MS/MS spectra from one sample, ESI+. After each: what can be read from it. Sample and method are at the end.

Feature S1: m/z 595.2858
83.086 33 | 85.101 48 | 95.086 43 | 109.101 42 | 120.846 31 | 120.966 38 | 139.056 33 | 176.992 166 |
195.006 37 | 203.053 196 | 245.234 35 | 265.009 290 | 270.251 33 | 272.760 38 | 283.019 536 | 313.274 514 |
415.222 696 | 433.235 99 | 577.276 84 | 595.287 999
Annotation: Probably LPI 16:0, C25H49O12P, as [M+Na]+. RT 5.8 min.
Peak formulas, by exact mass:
- 83.086 = C6H11+
- 85.101 = C6H13+
- 95.086 = C7H11+
- 109.101 = C8H13+
- 176.992 = C3H7NaO5P+
- 203.053 = C6H12NaO6+
- 265.009 = C6H11NaO8P+
- 283.019 = C6H13NaO9P+
- 313.274 = C19H37O3+
- 415.222 = C19H37NaO6P+
- 577.276 = C25H47NaO11P+
- 595.287 = precursor

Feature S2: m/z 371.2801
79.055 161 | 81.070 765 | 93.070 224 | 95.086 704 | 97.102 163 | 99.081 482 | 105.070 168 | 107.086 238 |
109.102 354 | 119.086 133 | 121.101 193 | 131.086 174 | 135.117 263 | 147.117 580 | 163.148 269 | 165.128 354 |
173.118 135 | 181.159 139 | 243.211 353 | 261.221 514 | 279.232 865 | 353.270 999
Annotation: Probably MG 18:2;O, C21H38O5, as [M+H]+. RT 6.0 min.
Peak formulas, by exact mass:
- 79.055 = C6H7+
- 81.070 = C6H9+
- 93.070 = C7H9+
- 95.086 = C7H11+
- 97.102 = C7H13+
- 99.081 = C6H11O+
- 105.070 = C8H9+
- 107.086 = C8H11+
- 109.102 = C8H13+
- 119.086 = C9H11+
- 121.101 = C9H13+
- 131.086 = C10H11+
- 135.117 = C10H15+
- 147.117 = C11H15+
- 163.148 = C12H19+
- 165.128 = C11H17O+
- 173.118 = C9H17O3+
- 181.159 = C12H21O+
- 243.211 = C18H27+
- 261.221 = C18H29O+
- 279.232 = C18H31O2+
- 353.270 = C21H37O4+

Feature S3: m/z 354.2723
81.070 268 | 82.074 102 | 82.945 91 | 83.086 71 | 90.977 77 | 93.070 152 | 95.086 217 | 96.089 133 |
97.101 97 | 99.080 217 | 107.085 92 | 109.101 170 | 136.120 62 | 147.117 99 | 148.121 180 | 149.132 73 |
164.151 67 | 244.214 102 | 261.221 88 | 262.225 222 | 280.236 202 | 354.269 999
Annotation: Tentatively the lipid MG 18:2;O (C21H38O5, [M+H-H2O]+). What was isolated is the M+1 isotope of that ion. RT 6.1 min.

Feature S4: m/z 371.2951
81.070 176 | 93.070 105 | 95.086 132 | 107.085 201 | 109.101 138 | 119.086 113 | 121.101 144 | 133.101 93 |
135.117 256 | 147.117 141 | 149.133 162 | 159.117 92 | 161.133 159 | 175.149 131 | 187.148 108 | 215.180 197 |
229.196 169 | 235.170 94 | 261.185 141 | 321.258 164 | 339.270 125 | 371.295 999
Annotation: [M+H-2H2O]+ of C25H42O4; probably Methyl Deoxycholate, COC(=O)CCC(C)C1CCC2C3CCC4CC(O)CCC4(C)C3CC(O)C12C or a near isomer. Class: Steroids and steroid derivatives. RT 6.7 min.
Chance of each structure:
- 21% Methyl Deoxycholate, COC(=O)CCC(C)C1CCC2C3CCC4CC(O)CCC4(C)C3CC(O)C12C as [M+H-2H2O]+
- 6% COC(=O)CCC(C)C1CCC2C3CCC4CC(O)CCC4(C)C3C(O)CC12C as [M+H-2H2O]+
- 6% COC(=O)CCC(C)C1CCC2C3C(O)CC4CC(O)CCC4(C)C3CCC12C as [M+H-2H2O]+
- 4% COC1CCC2(C)C(CCC3C2CC(O)C2(C)C(C(C)CCC(=O)O)CCC32)C1 as [M+H-2H2O]+
- 4% COC(=O)CCC(C)C1CCC2C3CCC4C=CCCC4(C)C3CC(O)C12C as [M+H-H2O]+
- 59% not listed
Peak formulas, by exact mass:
- 81.070 = C6H9+
- 93.070 = C7H9+
- 95.086 = C7H11+
- 107.085 = C8H11+
- 109.101 = C8H13+
- 119.086 = C9H11+
- 121.101 = C9H13+
- 133.101 = C10H13+
- 135.117 = C10H15+
- 147.117 = C11H15+
- 149.133 = C11H17+
- 159.117 = C12H15+
- 161.133 = C12H17+
- 175.149 = C13H19+
- 187.148 = C14H19+
- 215.180 = C16H23+
- 229.196 = C17H25+
- 235.170 = C15H23O2+
- 261.185 = C17H25O2+
- 321.258 = C24H33+
- 339.270 = C24H35O+
- 371.295 = precursor

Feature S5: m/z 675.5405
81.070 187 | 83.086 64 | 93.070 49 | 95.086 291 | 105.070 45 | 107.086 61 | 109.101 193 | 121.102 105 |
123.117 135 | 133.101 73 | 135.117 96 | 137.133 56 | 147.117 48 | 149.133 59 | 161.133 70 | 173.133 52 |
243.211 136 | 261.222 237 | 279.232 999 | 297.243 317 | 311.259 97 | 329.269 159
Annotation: Tentative formulas, best first: C38H75O9+ 0.81. If right, neutral C38H74O9, [M+H]+. Assuming C38H75O9+: main product ions: 329.269 C19H37O4+, 311.259 C19H35O3+, 297.243 C18H33O3+, 279.232 C18H31O2+, 261.222 C18H29O+, 243.211 C18H27+, 173.133 C13H17+, 161.133 C12H17+, 149.133 C11H17+, 147.117 C11H15+, 137.133 C10H17+, 135.117 C10H15+, 133.101 C10H13+, 123.117 C9H15+, 121.102 C9H13+, 109.101 C8H13+, 107.086 C8H11+, 105.070 C8H9+, 95.086 C7H11+, 93.070 C7H9+, 83.086 C6H11+, 81.070 C6H9+. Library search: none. RT 7.2 min.

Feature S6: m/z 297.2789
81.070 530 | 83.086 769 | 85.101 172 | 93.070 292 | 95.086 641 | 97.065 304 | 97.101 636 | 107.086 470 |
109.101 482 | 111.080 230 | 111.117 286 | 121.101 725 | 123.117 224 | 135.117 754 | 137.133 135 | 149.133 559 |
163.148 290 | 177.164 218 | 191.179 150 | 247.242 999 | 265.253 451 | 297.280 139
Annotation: Ion C19H37O2+, likely [M+H]+ of C19H36O2; structure open. Class: Fatty Acyls. RT 8.0 min.
Peak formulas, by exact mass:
- 81.070 = C6H9+
- 83.086 = C6H11+
- 85.101 = C6H13+
- 93.070 = C7H9+
- 95.086 = C7H11+
- 97.065 = C6H9O+
- 97.101 = C7H13+
- 107.086 = C8H11+
- 109.101 = C8H13+
- 111.080 = C7H11O+
- 111.117 = C8H15+
- 121.101 = C9H13+
- 123.117 = C9H15+
- 135.117 = C10H15+
- 137.133 = C10H17+
- 149.133 = C11H17+
- 163.148 = C12H19+
- 247.242 = C18H31+
- 265.253 = C18H33O+
- 297.280 = precursor

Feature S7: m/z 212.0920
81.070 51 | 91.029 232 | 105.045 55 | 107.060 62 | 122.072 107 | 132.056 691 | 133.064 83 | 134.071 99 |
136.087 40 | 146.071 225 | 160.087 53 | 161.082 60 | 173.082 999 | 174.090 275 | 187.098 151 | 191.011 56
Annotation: Small ions: 173.082 C9H9N4+, 161.082 C8H9N4+, 160.087 C9H10N3+, 146.071 C8H8N3+, 134.071 C7H8N3+, 132.056 C7H6N3+, 122.072 C6H8N3+, 107.060 C6H7N2+, 105.045 C6H5N2+, 91.029 C5H3N2+, 81.070 C6H9+. Formula: undetermined. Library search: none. RT 8.3 min.

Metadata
Source: Mus musculus
Acquired on: Q Exactive
Study design: Fecal metabolomics of mice lacking the bile acid regulators Fxr and Shp (double knockout) and wild type, of both sexes, to study sex differences in bile acid excretion and liver cancer risk. Two samples come from mice given a bile acid sequestrant (cholestyramine).
Sample metadata: material: feces; method: LC-MS/MS positive mode, Q Exactive, C18; extract: 50% methanol in water
Title: Sex differences in HCC mouse fecal
